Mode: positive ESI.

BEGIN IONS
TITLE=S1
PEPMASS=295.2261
151.1114 999 C10H15O+ (loss of C8H16O2)
163.1111 457 C11H15O+ (loss of C7H16O2)
105.0703 416 C8H9+ (loss of C10H22O3)
91.0561 402
93.0709 386
95.0863 287 C7H11+
107.0858 278 C8H11+ (loss of C10H20O3)
119.0859 272 C9H11+ (loss of C9H20O3)
277.2155 263 C18H29O2+ (loss of H2O)
179.1436 259 C12H19O+ (loss of C6H12O2)
END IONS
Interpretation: Ion C18H31O3+, likely [M+H]+ of C18H30O3; structure open. Retention 401 s.

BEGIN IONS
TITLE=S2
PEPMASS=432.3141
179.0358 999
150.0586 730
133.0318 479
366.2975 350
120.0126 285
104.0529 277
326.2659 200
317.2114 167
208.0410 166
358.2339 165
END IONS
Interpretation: The ion is C23H46NO4S+. Retention 416 s.

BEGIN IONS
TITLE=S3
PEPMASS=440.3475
283.2635 999 C18H35O2+ (loss of C6H11N3O2)
340.3175 911
159.0764 625 C6H11N2O3+
113.0714 555 C5H9N2O+
341.3224 330
265.2495 211
300.2859 165
120.0800 143 C8H10N+
342.3239 142
270.8599 100
END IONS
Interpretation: Ion C24H46N3O4+, likely [M+H]+ of C24H45N3O4; structure open. This scan alone may not settle the call. Retention 419 s.

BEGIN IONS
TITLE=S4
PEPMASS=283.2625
107.0866 999
135.1168 940 C10H15+ (loss of C8H20O2)
121.1016 915 C9H13+ (loss of C9H22O2)
93.0714 682
95.0860 520 C7H11+ (loss of C11H24O2)
149.1327 506 C11H17+ (loss of C7H18O2)
97.0654 495 C6H9O+ (loss of C12H26O)
109.1014 336 C8H13+ (loss of C10H22O2)
111.0799 325 C7H11O+ (loss of C11H24O)
97.1013 281 C7H13+ (loss of C11H22O2)
END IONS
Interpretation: Ion C18H35O2+, likely [M+H]+ of C18H34O2; structure open. Class: Fatty Acyls. Retention 424 s.

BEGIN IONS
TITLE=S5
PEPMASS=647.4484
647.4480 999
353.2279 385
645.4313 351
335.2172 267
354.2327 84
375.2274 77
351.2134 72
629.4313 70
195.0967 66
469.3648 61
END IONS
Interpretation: Tentative composition C36H64NaO8+. The call may need more than this one scan. Retention 439 s.

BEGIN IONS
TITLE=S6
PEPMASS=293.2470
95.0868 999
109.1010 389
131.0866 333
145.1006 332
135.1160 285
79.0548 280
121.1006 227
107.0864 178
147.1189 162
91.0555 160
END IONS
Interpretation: The ion is C19H33O2+. This scan alone may not settle the call. Retention 443 s.

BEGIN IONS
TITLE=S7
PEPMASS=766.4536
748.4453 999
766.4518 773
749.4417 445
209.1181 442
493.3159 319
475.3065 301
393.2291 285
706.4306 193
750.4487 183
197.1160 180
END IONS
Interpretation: Neutral losses: H2O to 748.4453. Retention 445 s.

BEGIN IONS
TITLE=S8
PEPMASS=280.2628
95.0861 999 C7H11+ (loss of C11H23NO)
109.1014 534 C8H13+ (loss of C10H21NO)
105.0702 453 C8H9+ (loss of C10H25NO)
91.0555 393
119.0851 341 C9H11+ (loss of C9H23NO)
81.0714 320
133.1008 297 C10H13+ (loss of C8H21NO)
107.0868 285
123.1170 253 C9H15+ (loss of C9H19NO)
121.1008 187 C9H13+ (loss of C9H21NO)
END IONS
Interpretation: Probably FA 18:2 amide, C18H33NO, as [M+H]+. Retention 446 s.

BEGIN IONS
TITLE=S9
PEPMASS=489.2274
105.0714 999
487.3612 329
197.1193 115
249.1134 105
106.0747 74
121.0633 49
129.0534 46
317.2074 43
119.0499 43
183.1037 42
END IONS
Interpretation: Tentative composition C30H33O6+. Another ion of the same compound would help confirm this. Much of the strong signal is not assigned to this ion. Retention 451 s.

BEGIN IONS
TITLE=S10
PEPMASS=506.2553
105.0705 999 C8H9+
249.1115 453 C14H17O4+
119.0488 126 C8H7O+
106.0735 94
121.0654 83 C8H9O+
129.0572 47
250.1132 45
111.0437 37
END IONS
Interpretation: Tentatively Cc1ccc(C2OCC(C3OC(c4ccc(C)cc4)OC4COC(c5ccc(C)cc5)OC43)O2)cc1 or a related isomer (C30H32O6, [M+NH4]+). Retention 451 s.
Chance of each structure for C30H32O6 [M+NH4]+: Cc1ccc(C2OCC(C3OC(c4ccc(C)cc4)OC4COC(c5ccc(C)cc5)OC43)O2)cc1, p=0.19; something else, p=0.81

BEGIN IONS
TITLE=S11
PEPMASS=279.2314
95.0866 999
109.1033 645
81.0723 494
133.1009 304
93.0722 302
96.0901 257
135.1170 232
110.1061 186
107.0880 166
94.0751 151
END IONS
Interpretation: The ion is C18H31O2+. This scan alone may not settle the call. Much of the strong signal is not assigned to this ion. Retention 454 s.

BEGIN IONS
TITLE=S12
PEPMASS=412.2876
150.0581 999 C5H12NO2S+
133.0318 942 C5H9O2S+
104.0535 672 C4H10NS+
364.2837 508 C22H38NO3+ (loss of CH4S)
318.2783 144 C21H36NO+ (loss of C2H6O2S)
365.2856 117
95.0859 111 C7H11+
102.0552 78 C4H8NO2+
151.0620 59
134.0355 53
END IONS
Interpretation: Tentatively the lipid FA 18:2 amide of methionine (C23H41NO3S, [M+H]+). Retention 459 s.

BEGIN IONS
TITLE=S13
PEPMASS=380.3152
118.0862 999 C5H12NO2+
105.0693 231 C8H9+
109.1024 212
95.0867 197
119.0897 169
133.1044 157
121.1023 144
100.0767 143
93.0701 117 C7H9+
163.1487 104 C12H19+
END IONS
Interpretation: Tentatively the lipid FA 18:2 amide of valine (C23H41NO3, [M+H]+). This scan alone may not settle the call. Retention 464 s.

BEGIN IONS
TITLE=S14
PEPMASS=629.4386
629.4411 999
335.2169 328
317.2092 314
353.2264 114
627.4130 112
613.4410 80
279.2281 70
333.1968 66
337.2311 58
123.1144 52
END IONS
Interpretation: Tentative composition C36H62NaO7+. Retention 471 s.

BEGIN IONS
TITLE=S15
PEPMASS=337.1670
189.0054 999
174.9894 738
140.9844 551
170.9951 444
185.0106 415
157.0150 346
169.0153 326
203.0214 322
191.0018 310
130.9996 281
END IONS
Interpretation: Likely metal adduct ion. Retention 476 s.

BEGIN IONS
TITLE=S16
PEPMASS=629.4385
297.2780 999 C19H37O2+
265.2520 827 C18H33O+
247.2403 783
629.4380 667 precursor
266.2585 300
298.2807 243
149.1307 195
248.2452 165
335.2189 138 C18H32NaO4+
191.1777 121
END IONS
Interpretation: Tentative composition C36H62NaO7+. Retention 479 s.

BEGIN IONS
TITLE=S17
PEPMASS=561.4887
561.4874 999 precursor
543.4766 152 C36H63O3+ (loss of H2O)
293.2471 140 C19H33O2+
307.2621 139 C20H35O2+
391.3573 130 C26H47O2+ (loss of C10H18O2)
95.0869 105
405.3738 100 C27H49O2+ (loss of C9H16O2)
419.3879 99 C28H51O2+ (loss of C8H14O2)
109.1010 87 C8H13+
321.2778 86 C21H37O2+
END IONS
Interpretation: Tentative composition C36H65O4+. Retention 481 s.

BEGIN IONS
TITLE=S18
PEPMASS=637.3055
581.2428 999 C29H43O8P2+ (loss of C4H8)
525.1799 444 C25H35O8P2+ (loss of C8H16)
393.0865 409 C15H23O8P2+
337.0229 383 C11H15O8P2+
582.2455 317
637.3060 266 precursor
526.1845 92
469.1183 81 C21H27O8P2+ (loss of C12H24)
147.1160 73 C11H15+
239.0462 69 C11H12O4P+
END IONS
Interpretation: Tentative composition C33H51O8P2+. Retention 486 s.
Chance of each structure for C33H50O8P2 [M+H]+: CC(C)(C)c1ccc(OP2(=O)OCC3(CO2)COP(=O)(Oc2ccc(C(C)(C)C)cc2C(C)(C)C)OC3)c(C(C)(C)C)c1, p=0.47; something else, p=0.53

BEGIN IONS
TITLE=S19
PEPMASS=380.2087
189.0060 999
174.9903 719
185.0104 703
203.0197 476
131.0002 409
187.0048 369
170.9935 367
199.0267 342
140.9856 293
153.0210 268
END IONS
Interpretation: Likely metal adduct ion. Retention 503 s.

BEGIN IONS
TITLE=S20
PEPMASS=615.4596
615.4583 999
335.2180 167 C18H32NaO4+
613.4562 31
336.2197 23
613.4023 19
337.2251 19
126.1051 17
105.0695 17 C8H9+
317.2062 17
319.2372 17
END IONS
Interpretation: Tentative composition C36H64NaO6+. Retention 524 s.

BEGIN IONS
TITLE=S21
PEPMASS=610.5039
277.2165 999 C18H29O2+
295.2246 390
249.2217 245 C17H29O+
231.2086 226
109.0992 143
161.1316 142 C12H17+
241.1929 139
259.2049 135 C18H27O+
175.1444 132
95.0885 132
END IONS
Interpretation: Ion C36H68NO6+, likely [M+NH4]+ of C36H64O6; structure open. Retention 525 s.

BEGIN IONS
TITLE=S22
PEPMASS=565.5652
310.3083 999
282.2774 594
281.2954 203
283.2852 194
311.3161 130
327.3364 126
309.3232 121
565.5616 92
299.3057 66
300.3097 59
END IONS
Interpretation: The ion is C36H73N2O2+. This scan alone may not settle the call. Retention 537 s.

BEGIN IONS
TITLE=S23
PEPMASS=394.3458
394.3462 999 precursor
134.0956 280 C9H12N+
322.2541 151 C23H32N+ (loss of C5H12)
323.2566 59
251.1597 25
171.0789 14
157.0974 12
149.0252 12
333.1789 12
134.1494 11
END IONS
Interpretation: [M+H]+ of C28H43N; probably DODPA, CC(C)(C)CC(C)(C)c1ccc(Nc2ccc(C(C)(C)CC(C)(C)C)cc2)cc1 or a near isomer. Class: Benzene and substituted derivatives. This scan alone may not settle the call. Retention 582 s.
Chance of each structure for C28H43N [M+H]+: DODPA, CC(C)(C)CC(C)(C)c1ccc(Nc2ccc(C(C)(C)CC(C)(C)C)cc2)cc1, p=0.43; CCCCCC(C)(C)c1ccc(Nc2ccc(C(C)(C)CCCCC)cc2)cc1, p=0.09; CCCC(C)C(C)(C)c1ccc(Nc2ccc(C(C)(C)C(C)CCC)cc2)cc1, p=0.03; something else, p=0.45

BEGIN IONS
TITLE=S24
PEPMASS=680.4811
495.2655 999 C30H40O4P+ (loss of C12H27N)
551.3298 894 C34H48O4P+ (loss of C8H19N)
607.3882 684
552.3340 360
663.4505 337
439.2066 269
496.2694 263
608.3949 192
664.4526 155
553.3348 75
END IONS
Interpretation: [M+NH4]+ of C42H63O4P, probably Tris(2,4-di-tert-butylphenyl)phosphate, CC(C)(C)c1ccc(OP(=O)(Oc2ccc(C(C)(C)C)cc2C(C)(C)C)Oc2ccc(C(C)(C)C)cc2C(C)(C)C)c(C(C)(C)C)c1. Retention 646 s.
Chance of each structure for C42H63O4P [M+NH4]+: Tris(2,4-di-tert-butylphenyl)phosphate, CC(C)(C)c1ccc(OP(=O)(Oc2ccc(C(C)(C)C)cc2C(C)(C)C)Oc2ccc(C(C)(C)C)cc2C(C)(C)C)c(C(C)(C)C)c1, p=0.80; something else, p=0.20

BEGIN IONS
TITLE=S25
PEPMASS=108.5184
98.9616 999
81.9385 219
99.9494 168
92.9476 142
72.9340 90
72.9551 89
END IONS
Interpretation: Likely inorganic or metal-containing ion. Retention 733 s.

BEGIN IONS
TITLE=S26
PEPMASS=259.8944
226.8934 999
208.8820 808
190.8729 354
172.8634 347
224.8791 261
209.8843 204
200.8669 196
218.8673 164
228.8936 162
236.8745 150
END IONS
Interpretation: Likely inorganic or metal-containing ion. Retention 734 s.

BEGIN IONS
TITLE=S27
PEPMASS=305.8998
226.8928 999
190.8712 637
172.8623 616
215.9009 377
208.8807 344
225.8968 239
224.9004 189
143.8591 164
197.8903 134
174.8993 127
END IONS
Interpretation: Likely inorganic or metal-containing ion. Retention 739 s.

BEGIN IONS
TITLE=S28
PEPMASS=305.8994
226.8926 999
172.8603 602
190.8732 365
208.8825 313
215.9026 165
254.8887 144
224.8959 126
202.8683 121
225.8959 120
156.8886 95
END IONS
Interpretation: Likely inorganic or metal-containing ion. Retention 740 s.

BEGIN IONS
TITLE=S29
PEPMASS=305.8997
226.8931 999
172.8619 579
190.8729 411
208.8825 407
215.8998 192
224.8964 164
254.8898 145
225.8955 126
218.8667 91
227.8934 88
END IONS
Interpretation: Likely inorganic or metal-containing ion. Retention 741 s.

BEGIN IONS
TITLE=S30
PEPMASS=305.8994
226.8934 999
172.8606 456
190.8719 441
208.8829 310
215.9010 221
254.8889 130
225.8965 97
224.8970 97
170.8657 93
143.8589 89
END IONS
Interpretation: Likely inorganic or metal-containing ion. Retention 745 s.

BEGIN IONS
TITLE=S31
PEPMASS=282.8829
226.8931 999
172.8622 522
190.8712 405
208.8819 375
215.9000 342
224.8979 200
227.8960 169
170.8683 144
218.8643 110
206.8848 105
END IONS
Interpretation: Likely inorganic or metal-containing ion. Retention 748 s.

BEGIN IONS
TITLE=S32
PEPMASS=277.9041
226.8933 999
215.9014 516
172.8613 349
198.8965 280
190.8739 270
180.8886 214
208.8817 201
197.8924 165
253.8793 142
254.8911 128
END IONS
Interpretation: Likely inorganic or metal-containing ion. Retention 750 s.

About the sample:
Species: Mus musculus
Acquired on: impact
Method: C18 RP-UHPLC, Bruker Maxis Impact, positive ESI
Extract: methanol-water (1:1)
Health: healthy
Material: caecum tissue
Title: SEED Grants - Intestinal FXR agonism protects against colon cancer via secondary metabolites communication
